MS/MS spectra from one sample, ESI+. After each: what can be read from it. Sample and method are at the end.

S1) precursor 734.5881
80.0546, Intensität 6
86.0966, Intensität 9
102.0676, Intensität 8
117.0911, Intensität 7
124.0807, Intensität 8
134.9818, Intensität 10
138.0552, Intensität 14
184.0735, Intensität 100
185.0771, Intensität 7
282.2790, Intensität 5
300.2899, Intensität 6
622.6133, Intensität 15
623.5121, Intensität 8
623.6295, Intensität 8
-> Not annotated. Elutes at 5.3 min.

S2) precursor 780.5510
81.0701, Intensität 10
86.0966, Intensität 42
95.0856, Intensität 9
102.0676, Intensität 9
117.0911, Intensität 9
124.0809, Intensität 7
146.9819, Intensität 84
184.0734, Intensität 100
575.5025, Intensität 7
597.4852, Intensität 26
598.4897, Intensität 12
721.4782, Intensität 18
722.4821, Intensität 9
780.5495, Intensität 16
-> Tentative composition C42H80NNaO8P+. Class: Glycerophospholipids. (p = 0.78). Elutes at 5.4 min.
Peak formulas, by exact mass: 780.5495: precursor; 721.4782: C39H71NaO8P+ (loss of C3H9N); 146.9819: C2H5NaO4P+; 117.0911: C6H13O2+; 95.0856: C7H11+; 86.0966: C5H12N+; 81.0701: C6H9+

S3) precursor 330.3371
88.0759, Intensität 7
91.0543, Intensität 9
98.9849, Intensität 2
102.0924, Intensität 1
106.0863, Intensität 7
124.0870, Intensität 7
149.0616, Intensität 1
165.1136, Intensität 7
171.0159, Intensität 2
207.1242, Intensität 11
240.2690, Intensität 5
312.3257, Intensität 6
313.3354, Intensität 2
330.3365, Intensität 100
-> Composition C20H44NO2+; not identified further. This scan alone may not settle the call. Elutes at 5.2 min.

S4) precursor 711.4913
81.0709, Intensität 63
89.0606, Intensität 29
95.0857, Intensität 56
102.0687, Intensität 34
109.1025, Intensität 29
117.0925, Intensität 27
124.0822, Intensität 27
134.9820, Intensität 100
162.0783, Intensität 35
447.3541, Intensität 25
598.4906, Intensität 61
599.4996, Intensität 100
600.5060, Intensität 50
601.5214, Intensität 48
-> C38H73NaO8P+; most likely C38H73O8P as [M+Na]+. No structure assigned. Class: Glycerophospholipids. (p = 0.84). Elutes at 5.1 min.
Peak formulas, by exact mass: 599.4996: C37H68NaO4+; 134.9820: CH5NaO4P+; 95.0857: C7H11+; 81.0709: C6H9+
Chance of each structure for C38H73O8P [M+Na]+: CCCCCCCCC=CCCCCCCCC(=O)OC(COC(=O)CCCCCCCCCCCCCCC)COP(=O)(O)OC 0.20; CCCCCCCCCC=CCCCCCCCC(=O)OC(COC(=O)CCCCCCCCCCCCCC)COP(=O)(O)OC 0.07; none of these 0.73

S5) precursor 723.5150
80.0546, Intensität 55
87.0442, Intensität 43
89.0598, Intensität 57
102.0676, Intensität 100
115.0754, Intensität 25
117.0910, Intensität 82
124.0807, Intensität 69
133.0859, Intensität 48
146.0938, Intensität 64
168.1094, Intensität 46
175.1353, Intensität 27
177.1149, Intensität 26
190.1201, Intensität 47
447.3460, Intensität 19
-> Unknown. Elutes at 5.5 min.

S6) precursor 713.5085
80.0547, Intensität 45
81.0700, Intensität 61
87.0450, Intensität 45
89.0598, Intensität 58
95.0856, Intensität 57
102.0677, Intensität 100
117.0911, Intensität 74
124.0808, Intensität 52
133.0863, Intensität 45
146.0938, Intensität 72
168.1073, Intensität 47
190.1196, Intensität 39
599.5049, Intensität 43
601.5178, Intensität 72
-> Unassigned. Elutes at 5.3 min.

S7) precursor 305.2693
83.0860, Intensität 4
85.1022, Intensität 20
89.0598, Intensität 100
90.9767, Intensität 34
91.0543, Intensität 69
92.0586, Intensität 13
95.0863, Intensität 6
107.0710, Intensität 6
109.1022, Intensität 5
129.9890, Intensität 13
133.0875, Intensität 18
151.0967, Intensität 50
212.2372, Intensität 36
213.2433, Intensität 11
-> Likely 2-[2-(2-undecoxyethoxy)ethoxy]ethanol, CCCCCCCCCCCOCCOCCOCCO or a close isomer (C17H36O4, [M+H]+). Class: Organooxygen compounds. (p = 0.74). Elutes at 5.4 min.
Peak formulas, by exact mass: 151.0967: C6H15O4+; 107.0710: C4H11O3+; 95.0863: C7H11+; 91.0543: C7H7+; 85.1022: C6H13+
Chance of each structure for C17H36O4 [M+H]+: 2-[2-(2-undecoxyethoxy)ethoxy]ethanol, CCCCCCCCCCCOCCOCCOCCO 0.74; none of these 0.26

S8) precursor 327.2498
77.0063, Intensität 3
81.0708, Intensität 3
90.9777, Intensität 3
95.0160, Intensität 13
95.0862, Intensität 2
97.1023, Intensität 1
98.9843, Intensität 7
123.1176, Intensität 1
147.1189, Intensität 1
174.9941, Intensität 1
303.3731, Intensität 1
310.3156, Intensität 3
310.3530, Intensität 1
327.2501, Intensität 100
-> Composition C17H36NaO4+; not identified further. Another ion of the same compound would help confirm this. Elutes at 5.4 min.

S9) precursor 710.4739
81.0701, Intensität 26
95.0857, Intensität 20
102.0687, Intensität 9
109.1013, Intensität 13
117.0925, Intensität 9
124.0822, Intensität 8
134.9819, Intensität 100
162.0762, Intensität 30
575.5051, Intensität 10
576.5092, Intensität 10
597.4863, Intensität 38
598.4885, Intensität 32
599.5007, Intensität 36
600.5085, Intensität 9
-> Not annotated. Elutes at 5.2 min.

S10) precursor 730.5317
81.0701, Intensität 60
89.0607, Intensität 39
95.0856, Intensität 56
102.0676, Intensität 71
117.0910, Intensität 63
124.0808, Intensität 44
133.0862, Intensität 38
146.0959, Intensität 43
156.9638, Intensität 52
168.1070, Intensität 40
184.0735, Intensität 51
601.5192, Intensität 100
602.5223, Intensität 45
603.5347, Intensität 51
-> Not annotated. Elutes at 5.3 min.

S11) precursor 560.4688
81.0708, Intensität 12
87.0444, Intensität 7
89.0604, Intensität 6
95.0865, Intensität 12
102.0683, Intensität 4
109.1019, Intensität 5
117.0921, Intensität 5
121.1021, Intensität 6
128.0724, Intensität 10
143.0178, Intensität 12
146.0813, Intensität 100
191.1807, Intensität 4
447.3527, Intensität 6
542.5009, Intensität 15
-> Tentative composition C32H66NO4S+. This scan alone may not settle the call. (p = 0.83). Elutes at 5.4 min.
Peak formulas, by exact mass: 447.3527: C25H51O4S+; 121.1021: C9H13+; 109.1019: C8H13+; 95.0865: C7H11+; 87.0444: C4H7O2+; 81.0708: C6H9+

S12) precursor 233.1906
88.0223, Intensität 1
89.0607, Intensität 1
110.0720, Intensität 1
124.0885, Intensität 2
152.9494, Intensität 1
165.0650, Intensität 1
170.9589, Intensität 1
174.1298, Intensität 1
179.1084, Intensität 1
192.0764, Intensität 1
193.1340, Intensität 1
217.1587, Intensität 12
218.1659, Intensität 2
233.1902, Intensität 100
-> Tentative composition C16H25O+. (p = 0.52). Elutes at 5.0 min.
Peak formulas, by exact mass: 233.1902: precursor; 218.1659: C15H22O+•; 217.1587: C15H21O+ (loss of CH4)
Chance of each structure for C16H24O [M+H]+: 1-(3,5-ditert-butylphenyl)ethanone, CC(=O)c1cc(C(C)(C)C)cc(C(C)(C)C)c1 0.17; none of these 0.83

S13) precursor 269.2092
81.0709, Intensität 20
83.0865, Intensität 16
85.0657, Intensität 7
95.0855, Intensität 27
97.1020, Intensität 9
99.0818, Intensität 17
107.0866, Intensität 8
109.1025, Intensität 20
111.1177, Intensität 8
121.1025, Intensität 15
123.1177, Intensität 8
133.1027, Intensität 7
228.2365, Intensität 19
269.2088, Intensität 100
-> Not annotated. Elutes at 5.2 min.

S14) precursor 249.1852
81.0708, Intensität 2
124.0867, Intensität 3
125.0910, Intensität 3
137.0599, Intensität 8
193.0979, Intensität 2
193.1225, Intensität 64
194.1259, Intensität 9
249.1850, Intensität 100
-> [M+H]+ of C16H24O2, probably 3',5'-Bis(tert-butyl)-4'-hydroxyacetophenone, CC(=O)c1cc(C(C)(C)C)c(O)c(C(C)(C)C)c1. (p = 0.86). Elutes at 5.2 min.
Peak formulas, by exact mass: 249.1850: precursor; 193.1225: C12H17O2+ (*c1cc(C(C)=O)cc(C(C)(C)C)c1O); 137.0599: C8H9O2+
Chance of each structure for C16H24O2 [M+H]+: 3',5'-Bis(tert-butyl)-4'-hydroxyacetophenone, CC(=O)c1cc(C(C)(C)C)c(O)c(C(C)(C)C)c1 0.86; 1-(3,5-dibutyl-4-hydroxyphenyl)ethanone, CCCCc1cc(C(C)=O)cc(CCCC)c1O 0.04; none of these 0.10

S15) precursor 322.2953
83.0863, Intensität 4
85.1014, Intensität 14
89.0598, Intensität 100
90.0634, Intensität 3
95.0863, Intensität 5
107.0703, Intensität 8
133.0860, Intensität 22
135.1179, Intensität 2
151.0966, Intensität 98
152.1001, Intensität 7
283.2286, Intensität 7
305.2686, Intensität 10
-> [M+NH4]+ of C17H36O4; a weak lead is 2-[2-(2-undecoxyethoxy)ethoxy]ethanol, CCCCCCCCCCCOCCOCCOCCO or something close to it. Class: Organooxygen compounds. (p = 0.69). Elutes at 5.4 min.
Peak formulas, by exact mass: 305.2686: C17H37O4+ (loss of NH3); 151.0966: C6H15O4+; 107.0703: C4H11O3+; 95.0863: C7H11+; 85.1014: C6H13+
Chance of each structure for C17H36O4 [M+NH4]+: 2-[2-(2-undecoxyethoxy)ethoxy]ethanol, CCCCCCCCCCCOCCOCCOCCO 0.69; 2-[2-[2-(9-methyldecoxy)ethoxy]ethoxy]ethanol, CC(C)CCCCCCCCOCCOCCOCCO 0.07; none of these 0.24

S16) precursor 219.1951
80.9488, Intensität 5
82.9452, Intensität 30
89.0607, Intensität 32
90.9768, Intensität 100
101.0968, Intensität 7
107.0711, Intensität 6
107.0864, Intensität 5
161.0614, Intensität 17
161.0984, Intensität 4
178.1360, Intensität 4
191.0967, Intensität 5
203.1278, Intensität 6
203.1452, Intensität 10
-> Composition C12H27O3+; not identified further. This scan alone may not settle the call. Some main peaks are unassigned, so the spectrum may be mixed. Elutes at 5.0 min.

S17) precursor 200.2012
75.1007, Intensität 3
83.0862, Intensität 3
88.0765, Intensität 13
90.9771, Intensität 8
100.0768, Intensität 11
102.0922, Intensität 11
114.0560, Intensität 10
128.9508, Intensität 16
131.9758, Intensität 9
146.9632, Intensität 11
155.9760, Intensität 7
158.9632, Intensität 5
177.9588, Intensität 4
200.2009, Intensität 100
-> C12H26NO+; most likely C12H25NO as [M+H]+. No structure assigned. Elutes at 5.1 min.

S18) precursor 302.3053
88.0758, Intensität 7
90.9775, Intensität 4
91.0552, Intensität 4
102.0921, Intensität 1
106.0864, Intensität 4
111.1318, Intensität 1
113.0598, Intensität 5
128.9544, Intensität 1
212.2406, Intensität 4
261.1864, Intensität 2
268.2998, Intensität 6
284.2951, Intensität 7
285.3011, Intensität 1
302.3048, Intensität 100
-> Composition C18H40NO2+; not identified further. This scan alone may not settle the call. Elutes at 5.0 min.

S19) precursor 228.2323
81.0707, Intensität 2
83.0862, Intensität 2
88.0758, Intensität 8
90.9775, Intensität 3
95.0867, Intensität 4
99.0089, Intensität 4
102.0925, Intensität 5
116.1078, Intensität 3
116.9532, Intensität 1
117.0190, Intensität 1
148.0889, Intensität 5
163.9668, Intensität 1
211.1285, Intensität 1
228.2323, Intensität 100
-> C14H30NO+; most likely C14H29NO as [M+H]+. No structure assigned. Elutes at 5.4 min.

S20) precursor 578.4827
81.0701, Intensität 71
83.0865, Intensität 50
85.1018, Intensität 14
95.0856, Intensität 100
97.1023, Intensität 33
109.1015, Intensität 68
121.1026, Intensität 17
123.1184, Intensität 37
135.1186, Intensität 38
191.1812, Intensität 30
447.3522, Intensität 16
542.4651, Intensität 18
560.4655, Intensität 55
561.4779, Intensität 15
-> No confident match or formula. Elutes at 5.2 min.

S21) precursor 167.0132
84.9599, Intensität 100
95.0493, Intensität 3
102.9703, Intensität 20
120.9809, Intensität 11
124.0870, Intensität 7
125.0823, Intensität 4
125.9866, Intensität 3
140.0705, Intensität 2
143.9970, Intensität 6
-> Likely inorganic or metal-containing ion. (p = 0.80). Elutes at 5.1 min.

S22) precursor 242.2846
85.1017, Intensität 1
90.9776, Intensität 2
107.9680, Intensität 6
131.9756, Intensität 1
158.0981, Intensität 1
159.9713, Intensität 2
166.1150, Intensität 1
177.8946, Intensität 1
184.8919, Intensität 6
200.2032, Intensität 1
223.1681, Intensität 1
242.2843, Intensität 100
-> Tentative composition C16H36N+. This scan alone may not settle the call. Elutes at 5.1 min.

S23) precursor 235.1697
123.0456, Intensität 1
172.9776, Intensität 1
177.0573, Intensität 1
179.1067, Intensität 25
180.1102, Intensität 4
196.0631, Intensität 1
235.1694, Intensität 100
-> Composition C15H23O2+; not identified further. This scan alone may not settle the call. (p = 0.97). Elutes at 5.2 min.
Peak formulas, by exact mass: 235.1694: precursor; 179.1067: C11H15O2+ (loss of C4H8)

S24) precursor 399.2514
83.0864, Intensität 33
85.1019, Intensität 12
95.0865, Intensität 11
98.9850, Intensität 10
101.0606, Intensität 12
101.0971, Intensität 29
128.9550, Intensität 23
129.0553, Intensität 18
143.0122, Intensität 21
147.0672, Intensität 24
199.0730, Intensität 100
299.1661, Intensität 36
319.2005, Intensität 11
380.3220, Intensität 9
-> [M+H]+ of C18H39O7P, probably Tri(butoxyethyl)phosphate, CCCCOCCOP(=O)(OCCOCCCC)OCCOCCCC. Class: Organic phosphoric acids and derivatives. (p = 0.89). Elutes at 5.3 min.
Peak formulas, by exact mass: 199.0730: C6H16O5P+; 129.0553: C6H9O3+; 101.0971: C6H13O+ (*CCOCCCC); 101.0606: C5H9O2+; 98.9850: H4O4P+; 95.0865: C7H11+; 85.1019: C6H13+; 83.0864: C6H11+
Chance of each structure for C18H39O7P [M+H]+: Tri(butoxyethyl)phosphate, CCCCOCCOP(=O)(OCCOCCCC)OCCOCCCC 0.89; none of these 0.11

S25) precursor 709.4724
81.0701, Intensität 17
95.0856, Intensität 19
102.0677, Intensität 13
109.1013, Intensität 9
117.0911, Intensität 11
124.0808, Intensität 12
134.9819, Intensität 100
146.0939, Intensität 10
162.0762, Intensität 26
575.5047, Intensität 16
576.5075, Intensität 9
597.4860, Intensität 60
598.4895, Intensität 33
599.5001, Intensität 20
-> No confident match or formula. Elutes at 5.3 min.

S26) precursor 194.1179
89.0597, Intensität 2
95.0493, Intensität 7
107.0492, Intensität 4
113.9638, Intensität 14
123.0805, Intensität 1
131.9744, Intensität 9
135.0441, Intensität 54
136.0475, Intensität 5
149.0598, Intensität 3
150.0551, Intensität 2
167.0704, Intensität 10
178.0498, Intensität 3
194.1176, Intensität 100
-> Tentative composition C11H16NO2+. (p = 0.79). Elutes at 5.0 min.
Peak formulas, by exact mass: 194.1176: precursor; 150.0551: C8H8NO2+ (loss of C3H8); 149.0598: C9H9O2+ (loss of C2H7N); 135.0441: C8H7O2+ (loss of C3H9N); 107.0492: C7H7O+ (loss of C4H9NO); 95.0493: C6H7O+ (loss of C5H9NO)

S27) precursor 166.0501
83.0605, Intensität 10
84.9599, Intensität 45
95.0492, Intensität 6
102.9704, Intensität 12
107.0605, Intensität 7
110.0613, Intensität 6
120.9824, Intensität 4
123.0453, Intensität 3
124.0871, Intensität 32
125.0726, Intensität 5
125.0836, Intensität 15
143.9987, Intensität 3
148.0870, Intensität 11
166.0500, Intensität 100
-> Composition C8H8NO3+; not identified further. This scan alone may not settle the call. Elutes at 5.2 min.

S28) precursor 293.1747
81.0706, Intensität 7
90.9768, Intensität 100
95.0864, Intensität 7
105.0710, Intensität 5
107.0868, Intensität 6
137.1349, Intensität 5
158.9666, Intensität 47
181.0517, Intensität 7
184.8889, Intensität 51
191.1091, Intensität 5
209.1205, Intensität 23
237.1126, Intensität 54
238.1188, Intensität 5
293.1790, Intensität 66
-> Losses from the precursor: C4H8 to 237.1126. Elutes at 5.3 min.

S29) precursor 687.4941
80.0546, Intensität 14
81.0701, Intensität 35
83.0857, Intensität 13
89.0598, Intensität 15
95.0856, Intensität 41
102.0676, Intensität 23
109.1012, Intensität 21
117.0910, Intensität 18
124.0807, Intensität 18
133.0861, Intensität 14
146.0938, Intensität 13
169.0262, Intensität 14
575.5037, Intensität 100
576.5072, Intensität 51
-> C38H72O8P+; most likely C38H71O8P as [M+H]+. No structure assigned. Class: Glycerophospholipids. (p = 0.85). Elutes at 5.4 min.
Peak formulas, by exact mass: 575.5037: C37H67O4+; 169.0262: C4H10O5P+; 117.0910: C6H13O2+; 109.1012: C8H13+; 95.0856: C7H11+; 83.0857: C6H11+; 81.0701: C6H9+
Chance of each structure for C38H71O8P [M+H]+: CCCCCC=CCC=CCCCCCCCC(=O)OC(COC(=O)CCCCCCCCCCCCCCC)COP(=O)(O)OC 0.21; CCCCCCCC=CCCCCCCCC(=O)OCC(COP(=O)(O)OC)OC(=O)CCCCCCCC=CCCCCCCC 0.05; none of these 0.74

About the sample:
Source: Zea mays
MS platform: Q-Exactive
Preparation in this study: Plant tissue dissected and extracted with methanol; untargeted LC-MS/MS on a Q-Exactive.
Extract: methanol
Treatment: untreated control
Material: corn plant tissue
Project: Corn-Bacillus Interaction V
Keywords: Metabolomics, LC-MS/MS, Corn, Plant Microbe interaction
